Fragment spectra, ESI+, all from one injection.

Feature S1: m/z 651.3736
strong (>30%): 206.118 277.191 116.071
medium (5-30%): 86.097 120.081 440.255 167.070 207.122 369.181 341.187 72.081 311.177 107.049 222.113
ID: Fragments with one fitting formula: 120.081 C8H10N+, 116.071 C5H10NO2+, 107.049 C7H7O+, 86.097 C5H12N+, 72.081 C4H10N+. Often a marker: 120.081 (phenylalanine immonium), 86.097 (leucine or isoleucine immonium); isomers are possible. tR 3.2 min.

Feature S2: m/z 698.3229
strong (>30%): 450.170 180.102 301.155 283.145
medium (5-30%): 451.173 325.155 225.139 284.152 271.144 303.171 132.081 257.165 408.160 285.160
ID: Likely formula C35H47N5O8S ([M+H]+, ion C35H48N5O8S+). Class: Tetrapyrroles and derivatives. tR 3.2 min.
Assigned peaks: 132.081: C9H10N+ | 180.102: C10H14NO2+ | 257.165: C16H21N2O+ | 303.171: C17H23N2O3+ | 408.160: C19H26N3O5S+ | 450.170: C21H28N3O6S+

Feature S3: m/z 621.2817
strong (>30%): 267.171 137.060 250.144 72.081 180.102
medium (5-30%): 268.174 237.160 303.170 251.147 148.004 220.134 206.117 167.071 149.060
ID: Fragments with one fitting formula: 167.071 C9H11O3+, 137.060 C8H9O2+, 72.081 C4H10N+. tR 3.1 min.

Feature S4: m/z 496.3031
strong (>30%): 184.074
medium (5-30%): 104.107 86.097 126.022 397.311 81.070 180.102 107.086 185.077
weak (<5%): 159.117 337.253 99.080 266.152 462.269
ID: Likely formula C23H46NO8P ([M+H]+, ion C23H47NO8P+). Class: Glycerophospholipids. tR 3.2 min.
Assigned peaks: 81.070: C6H9+ | 86.097: C5H12N+ | 99.080: C6H11O+ | 104.107: C5H14NO+ | 107.086: C8H11+ | 159.117: C12H15+ | 180.102: C10H14NO2+ | 184.074: C5H15NO4P+ | 266.152: C11H25NO4P+

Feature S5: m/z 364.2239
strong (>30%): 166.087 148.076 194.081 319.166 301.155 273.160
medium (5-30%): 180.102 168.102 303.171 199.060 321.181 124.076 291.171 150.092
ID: Ranked ion formulas (unconfirmed): C19H30N3O4+ (86% of fragment height). Top candidate: [M+H]+ of C19H29N3O4. If C19H30N3O4+: peaks explained: 321.181 C17H25N2O4+, 319.166 C17H23N2O4+, 303.171 C17H23N2O3+, 301.155 C17H21N2O3+, 291.171 C16H23N2O3+, 273.160 C16H21N2O2+, 194.081 C10H12NO3+, 180.102 C10H14NO2+, 168.102 C9H14NO2+, 166.087 C9H12NO2+, 150.092 C9H12NO+, 148.076 C9H10NO+, 124.076 C7H10NO+. Mass differences fit C2H7N to 319.166, C3H9NO2 to 273.160. tR 3.2 min.

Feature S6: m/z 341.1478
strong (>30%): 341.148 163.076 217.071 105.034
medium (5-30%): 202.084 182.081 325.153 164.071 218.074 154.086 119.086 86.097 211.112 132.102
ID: Tentative composition C17H22N2NaO4+. This ion alone may not settle the call. tR 3.2 min.
Assigned peaks: 86.097: C5H12N+ | 105.034: C7H5O+ | 119.086: C9H11+ | 132.102: C6H14NO2+ | 154.086: C8H12NO2+ | 163.076: C10H11O2+ | 164.071: C9H10NO2+ | 182.081: C9H12NO3+ | 202.084: C10H13NNaO2+ | 211.112: C15H15O+ | 217.071: C10H12NNaO3+• | 341.148: C17H22N2NaO4+ precursor

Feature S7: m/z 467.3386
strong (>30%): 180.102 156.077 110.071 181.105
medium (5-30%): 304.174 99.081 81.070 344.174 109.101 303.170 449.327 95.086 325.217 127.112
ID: Ranked ion formulas (unconfirmed): C28H43N4O2+ (78% of fragment height). Top candidate: [M+H]+ of C28H42N4O2. If C28H43N4O2+: assigned ions: 449.327 C28H41N4O+, 325.217 C22H29O2+, 180.102 C10H14NO2+, 156.077 C6H10N3O2+, 127.112 C8H15O+, 110.071 C5H8N3+, 109.101 C8H13+, 99.081 C6H11O+, 95.086 C7H11+, 81.070 C6H9+. Mass differences fit H2O to 449.327. tR 3.1 min.

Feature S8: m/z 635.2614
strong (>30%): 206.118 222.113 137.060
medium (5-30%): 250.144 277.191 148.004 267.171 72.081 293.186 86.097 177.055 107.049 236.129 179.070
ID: Ranked ion formulas (unconfirmed): C34H39N2O10+ (88% of fragment height). Fragments with one fitting formula: 137.060 C8H9O2+, 107.049 C7H7O+, 86.097 C5H12N+, 72.081 C4H10N+. Often a marker: 86.097 (leucine or isoleucine immonium); isomers are possible. tR 3.2 min.

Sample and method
Organism: Mus musculus
Acquired on: Q Exactive
Study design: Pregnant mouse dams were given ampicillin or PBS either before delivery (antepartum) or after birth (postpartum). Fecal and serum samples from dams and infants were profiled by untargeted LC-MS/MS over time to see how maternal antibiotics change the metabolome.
Material: feces
Method: C18 positive mode DDA Q Exactive
Dataset: Maternal Infant Mouse Antibiotics
